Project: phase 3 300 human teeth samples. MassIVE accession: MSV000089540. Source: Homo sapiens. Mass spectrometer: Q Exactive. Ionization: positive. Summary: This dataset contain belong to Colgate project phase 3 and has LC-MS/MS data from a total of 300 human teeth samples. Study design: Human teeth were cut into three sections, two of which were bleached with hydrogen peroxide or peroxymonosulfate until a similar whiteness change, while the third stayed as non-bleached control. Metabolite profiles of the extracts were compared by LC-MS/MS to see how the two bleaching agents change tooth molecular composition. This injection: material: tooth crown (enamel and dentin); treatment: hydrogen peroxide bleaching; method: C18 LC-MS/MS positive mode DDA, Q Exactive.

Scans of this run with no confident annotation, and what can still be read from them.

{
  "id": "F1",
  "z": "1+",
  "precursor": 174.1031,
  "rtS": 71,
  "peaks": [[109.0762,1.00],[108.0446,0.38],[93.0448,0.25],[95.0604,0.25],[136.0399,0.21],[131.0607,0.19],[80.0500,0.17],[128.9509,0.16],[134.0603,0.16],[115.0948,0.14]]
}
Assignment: Ion formula probably C10H12N3+.

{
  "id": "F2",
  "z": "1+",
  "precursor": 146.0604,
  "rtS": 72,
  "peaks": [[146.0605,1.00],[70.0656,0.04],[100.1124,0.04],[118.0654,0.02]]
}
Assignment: Composition C9H8NO+; not identified further.

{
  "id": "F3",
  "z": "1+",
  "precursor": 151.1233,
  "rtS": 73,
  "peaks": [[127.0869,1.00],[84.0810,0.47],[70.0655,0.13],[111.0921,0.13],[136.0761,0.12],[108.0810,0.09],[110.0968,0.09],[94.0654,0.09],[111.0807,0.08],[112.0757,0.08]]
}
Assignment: Ion formula probably C9H15N2+. Some main peaks are unassigned, so the spectrum may be mixed.

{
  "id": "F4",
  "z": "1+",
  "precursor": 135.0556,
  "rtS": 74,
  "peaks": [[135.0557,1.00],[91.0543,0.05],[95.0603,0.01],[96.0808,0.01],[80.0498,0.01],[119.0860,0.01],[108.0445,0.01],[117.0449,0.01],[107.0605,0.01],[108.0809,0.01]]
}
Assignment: Composition C7H7N2O+; not identified further.

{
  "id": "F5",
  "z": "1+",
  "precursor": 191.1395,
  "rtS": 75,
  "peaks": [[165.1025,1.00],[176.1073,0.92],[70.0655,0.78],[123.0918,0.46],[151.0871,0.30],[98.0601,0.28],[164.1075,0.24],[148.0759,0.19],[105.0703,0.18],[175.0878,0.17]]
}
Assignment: Ion formula probably C8H19N2O3+. This scan alone may not settle the call. Some main peaks are unassigned, so the spectrum may be mixed.

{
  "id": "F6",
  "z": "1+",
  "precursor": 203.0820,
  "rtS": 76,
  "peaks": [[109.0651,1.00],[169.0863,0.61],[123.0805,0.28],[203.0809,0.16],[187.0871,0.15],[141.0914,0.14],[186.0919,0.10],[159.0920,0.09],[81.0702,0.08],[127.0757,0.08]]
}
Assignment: Ion formula probably C11H11N2O2+. Another ion of the same compound would help confirm this.

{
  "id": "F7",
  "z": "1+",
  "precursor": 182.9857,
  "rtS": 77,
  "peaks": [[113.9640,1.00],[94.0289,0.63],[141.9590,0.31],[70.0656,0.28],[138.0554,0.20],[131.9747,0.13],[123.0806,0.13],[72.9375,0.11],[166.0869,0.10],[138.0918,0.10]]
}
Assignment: Likely iron adduct ion: FeC5H7N2O2+.

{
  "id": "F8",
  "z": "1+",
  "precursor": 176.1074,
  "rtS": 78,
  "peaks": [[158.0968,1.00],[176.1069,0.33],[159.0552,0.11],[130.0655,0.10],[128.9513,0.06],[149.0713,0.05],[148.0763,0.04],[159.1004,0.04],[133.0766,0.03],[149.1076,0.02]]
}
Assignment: Ion C11H14NO+, likely [M+H]+ of C11H13NO; structure open.

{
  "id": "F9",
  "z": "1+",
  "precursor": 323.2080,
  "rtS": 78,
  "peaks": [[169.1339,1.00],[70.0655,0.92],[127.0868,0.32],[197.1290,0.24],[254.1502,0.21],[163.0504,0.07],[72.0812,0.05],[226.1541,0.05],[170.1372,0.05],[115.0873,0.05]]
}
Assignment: Ion C16H27N4O3+, likely [M+H]+ of C16H26N4O3; structure open.

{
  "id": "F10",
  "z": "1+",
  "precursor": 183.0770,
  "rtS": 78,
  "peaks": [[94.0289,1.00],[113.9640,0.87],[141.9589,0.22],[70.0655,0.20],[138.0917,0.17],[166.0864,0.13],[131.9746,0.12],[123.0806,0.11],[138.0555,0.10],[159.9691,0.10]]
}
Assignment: Ion C8H11N2O3+, likely [M+H]+ of C8H10N2O3; structure open.

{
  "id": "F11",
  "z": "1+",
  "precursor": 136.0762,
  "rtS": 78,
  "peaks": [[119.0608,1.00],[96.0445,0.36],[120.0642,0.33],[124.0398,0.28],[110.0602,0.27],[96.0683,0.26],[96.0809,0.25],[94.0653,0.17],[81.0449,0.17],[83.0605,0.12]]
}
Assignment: Ion formula probably C8H10NO+. Some main peaks are unassigned, so the spectrum may be mixed.

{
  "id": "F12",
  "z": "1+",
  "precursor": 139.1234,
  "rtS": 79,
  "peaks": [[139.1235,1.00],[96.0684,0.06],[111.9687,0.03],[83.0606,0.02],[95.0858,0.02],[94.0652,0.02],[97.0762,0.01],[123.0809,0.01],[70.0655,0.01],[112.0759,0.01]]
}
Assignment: Ion C8H15N2+, likely [M+H]+ of C8H14N2; structure open.
Chance of each structure: C4mim, CCCCn1cc[n+](C)c1 as [M]+ (0.12); 1-methyl-5-(2-methylpropyl)imidazole, CC(C)Cc1cncn1C as [M+H]+ (0.06); 5-butyl-2-methyl-1H-imidazole, CCCCc1cnc(C)[nH]1 as [M+H]+ (0.06); something else (0.76)

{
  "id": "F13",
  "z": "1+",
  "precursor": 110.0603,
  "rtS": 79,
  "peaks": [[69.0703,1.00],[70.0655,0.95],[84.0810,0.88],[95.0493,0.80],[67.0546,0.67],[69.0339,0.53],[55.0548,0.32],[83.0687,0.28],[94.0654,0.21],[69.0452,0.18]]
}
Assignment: Composition C6H8NO+; not identified further.

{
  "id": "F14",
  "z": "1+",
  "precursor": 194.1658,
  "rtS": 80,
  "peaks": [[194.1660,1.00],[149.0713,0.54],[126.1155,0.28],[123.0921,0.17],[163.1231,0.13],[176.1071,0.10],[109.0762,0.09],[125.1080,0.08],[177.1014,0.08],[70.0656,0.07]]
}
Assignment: Ion formula probably C11H20N3+. Another ion of the same compound would help confirm this.

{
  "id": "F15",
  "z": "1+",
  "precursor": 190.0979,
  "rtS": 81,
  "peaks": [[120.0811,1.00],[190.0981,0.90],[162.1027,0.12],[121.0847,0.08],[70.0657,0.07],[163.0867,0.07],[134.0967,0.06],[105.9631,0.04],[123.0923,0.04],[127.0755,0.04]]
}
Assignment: Ion formula probably C10H12N3O+. This scan alone may not settle the call.

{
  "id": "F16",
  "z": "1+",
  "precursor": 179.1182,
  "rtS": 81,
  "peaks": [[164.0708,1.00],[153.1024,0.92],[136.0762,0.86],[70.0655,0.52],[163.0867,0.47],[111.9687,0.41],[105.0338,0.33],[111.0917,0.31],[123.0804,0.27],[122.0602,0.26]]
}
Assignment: Ion formula probably C10H15N2O+.

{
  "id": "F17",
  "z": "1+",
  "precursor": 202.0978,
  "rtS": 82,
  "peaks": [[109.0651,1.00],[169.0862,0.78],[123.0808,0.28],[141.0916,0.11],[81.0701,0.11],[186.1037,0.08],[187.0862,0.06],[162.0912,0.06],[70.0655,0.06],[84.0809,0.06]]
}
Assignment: By mass alone: 141.0916 C8H13O2+, 123.0808 C8H11O+, 109.0651 C7H9O+, 81.0701 C6H9+, 70.0655 C4H8N+.

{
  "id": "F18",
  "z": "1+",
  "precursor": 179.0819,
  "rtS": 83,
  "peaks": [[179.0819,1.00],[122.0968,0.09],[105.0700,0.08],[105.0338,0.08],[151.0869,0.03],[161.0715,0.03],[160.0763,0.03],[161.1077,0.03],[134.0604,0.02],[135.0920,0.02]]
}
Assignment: Ion formula probably C9H11N2O2+.

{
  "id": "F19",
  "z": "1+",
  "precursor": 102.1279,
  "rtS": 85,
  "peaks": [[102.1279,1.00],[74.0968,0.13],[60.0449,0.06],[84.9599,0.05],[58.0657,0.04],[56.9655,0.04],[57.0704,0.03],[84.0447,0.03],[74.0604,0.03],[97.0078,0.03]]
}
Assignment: Likely Triethylamine, CCN(CC)CC (C6H15N, [M+H]+).

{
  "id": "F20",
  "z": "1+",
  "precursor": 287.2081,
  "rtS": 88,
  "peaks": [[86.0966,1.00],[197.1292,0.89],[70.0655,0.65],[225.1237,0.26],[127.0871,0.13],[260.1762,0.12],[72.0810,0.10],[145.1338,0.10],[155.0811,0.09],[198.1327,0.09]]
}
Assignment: Ranked ion formulas (unconfirmed): C13H27N4O3+ (71% of fragment height). If right, neutral C13H26N4O3, [M+H]+. By mass alone: 145.1338 C7H17N2O+, 127.0871 C6H11N2O+, 86.0966 C5H12N+, 72.0810 C4H10N+, 70.0655 C4H8N+. Commonly read as 86.0966 (leucine or isoleucine immonium), 70.0655 (proline immonium), though other structures fit.

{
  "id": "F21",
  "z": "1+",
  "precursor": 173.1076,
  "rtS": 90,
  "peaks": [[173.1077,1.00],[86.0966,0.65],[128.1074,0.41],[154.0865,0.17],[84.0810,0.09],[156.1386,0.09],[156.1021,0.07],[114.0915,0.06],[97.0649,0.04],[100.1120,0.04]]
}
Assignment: Ion formula probably C11H13N2+.

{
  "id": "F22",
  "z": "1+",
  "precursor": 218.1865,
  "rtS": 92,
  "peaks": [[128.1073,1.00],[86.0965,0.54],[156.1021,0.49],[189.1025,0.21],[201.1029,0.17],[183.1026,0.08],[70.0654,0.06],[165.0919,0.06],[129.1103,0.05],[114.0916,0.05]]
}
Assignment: Ion formula probably C10H24N3O2+.

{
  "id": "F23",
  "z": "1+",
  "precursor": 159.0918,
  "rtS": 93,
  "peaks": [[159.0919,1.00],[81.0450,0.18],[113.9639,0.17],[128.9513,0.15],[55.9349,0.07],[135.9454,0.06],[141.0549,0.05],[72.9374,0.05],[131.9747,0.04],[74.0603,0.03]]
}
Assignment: Ion C10H11N2+, likely [M+H]+ of C10H10N2; structure open.

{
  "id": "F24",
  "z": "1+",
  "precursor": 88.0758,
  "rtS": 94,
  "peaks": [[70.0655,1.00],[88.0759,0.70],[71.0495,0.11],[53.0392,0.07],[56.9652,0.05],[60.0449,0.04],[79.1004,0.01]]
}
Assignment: Ion C4H10NO+, likely [M+H]+ of C4H9NO; structure open. This scan alone may not settle the call.
Chance of each structure for C4H9NO [M+H]+: 3-iminobutan-2-ol, CC(=N)C(C)O (0.12); 4-iminobutan-2-ol, CC(O)CC=N (0.07); 4-iminobutan-1-ol, N=CCCCO (0.05); something else (0.76)

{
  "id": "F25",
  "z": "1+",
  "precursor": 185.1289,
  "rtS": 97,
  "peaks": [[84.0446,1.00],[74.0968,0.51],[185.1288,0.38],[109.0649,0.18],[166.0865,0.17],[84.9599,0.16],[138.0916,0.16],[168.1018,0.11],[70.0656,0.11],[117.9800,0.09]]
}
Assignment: Ion C9H17N2O2+, likely [M+H]+ of C9H16N2O2; structure open.

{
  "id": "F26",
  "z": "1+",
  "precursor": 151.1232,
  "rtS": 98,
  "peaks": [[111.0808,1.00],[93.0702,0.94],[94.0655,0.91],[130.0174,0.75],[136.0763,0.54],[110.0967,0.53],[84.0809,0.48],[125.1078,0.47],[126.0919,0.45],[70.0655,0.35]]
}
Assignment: Ion formula probably C9H15N2+.

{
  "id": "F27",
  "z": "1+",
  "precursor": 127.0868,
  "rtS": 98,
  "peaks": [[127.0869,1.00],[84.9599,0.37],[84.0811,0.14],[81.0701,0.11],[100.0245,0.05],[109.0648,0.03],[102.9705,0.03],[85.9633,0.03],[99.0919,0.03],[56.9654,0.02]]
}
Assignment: Ion formula probably C6H11N2O+.

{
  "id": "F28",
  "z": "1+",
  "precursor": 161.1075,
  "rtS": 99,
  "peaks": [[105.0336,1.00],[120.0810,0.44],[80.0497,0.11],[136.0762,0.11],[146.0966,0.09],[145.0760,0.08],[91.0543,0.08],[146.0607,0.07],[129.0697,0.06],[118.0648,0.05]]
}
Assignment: Ion formula probably C10H13N2+. Some main peaks are unassigned, so the spectrum may be mixed.

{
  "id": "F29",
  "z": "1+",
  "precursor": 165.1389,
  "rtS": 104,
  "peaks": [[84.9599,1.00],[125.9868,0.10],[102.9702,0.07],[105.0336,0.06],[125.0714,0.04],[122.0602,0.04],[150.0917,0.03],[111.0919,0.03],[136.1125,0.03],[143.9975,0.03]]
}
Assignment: Composition C10H17N2+; not identified further. This scan alone may not settle the call. Some main peaks are unassigned, so the spectrum may be mixed.

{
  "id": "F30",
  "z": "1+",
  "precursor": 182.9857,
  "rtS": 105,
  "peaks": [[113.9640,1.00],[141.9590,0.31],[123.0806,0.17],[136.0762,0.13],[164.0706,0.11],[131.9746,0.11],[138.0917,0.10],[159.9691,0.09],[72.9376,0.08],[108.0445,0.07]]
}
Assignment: Likely iron adduct ion: FeC5H7N2O2+.

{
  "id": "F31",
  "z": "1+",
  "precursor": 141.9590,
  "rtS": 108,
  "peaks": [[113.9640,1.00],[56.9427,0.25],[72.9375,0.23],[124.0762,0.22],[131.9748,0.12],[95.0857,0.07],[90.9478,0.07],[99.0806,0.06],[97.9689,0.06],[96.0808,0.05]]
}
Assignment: Likely iron adduct ion: FeC3H4NO2+.

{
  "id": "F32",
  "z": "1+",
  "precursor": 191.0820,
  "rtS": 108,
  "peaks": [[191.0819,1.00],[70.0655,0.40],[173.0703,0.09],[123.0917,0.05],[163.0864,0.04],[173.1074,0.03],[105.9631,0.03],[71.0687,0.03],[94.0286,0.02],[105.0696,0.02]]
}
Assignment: Ion C10H11N2O2+, likely [M+H]+ of C10H10N2O2; structure open. This scan alone may not settle the call.

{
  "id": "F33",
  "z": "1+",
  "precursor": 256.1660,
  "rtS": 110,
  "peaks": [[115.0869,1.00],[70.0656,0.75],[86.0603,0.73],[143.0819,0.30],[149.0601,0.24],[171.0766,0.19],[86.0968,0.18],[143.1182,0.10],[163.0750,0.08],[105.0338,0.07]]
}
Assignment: Ion formula probably C12H22N3O3+. Class: Carboxylic acids and derivatives.

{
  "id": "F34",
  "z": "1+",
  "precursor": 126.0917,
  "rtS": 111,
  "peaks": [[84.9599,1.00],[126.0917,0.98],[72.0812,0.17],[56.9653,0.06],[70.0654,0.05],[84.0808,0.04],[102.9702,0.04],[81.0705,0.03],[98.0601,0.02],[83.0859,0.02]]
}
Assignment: Composition C7H12NO+; not identified further. This scan alone may not settle the call.
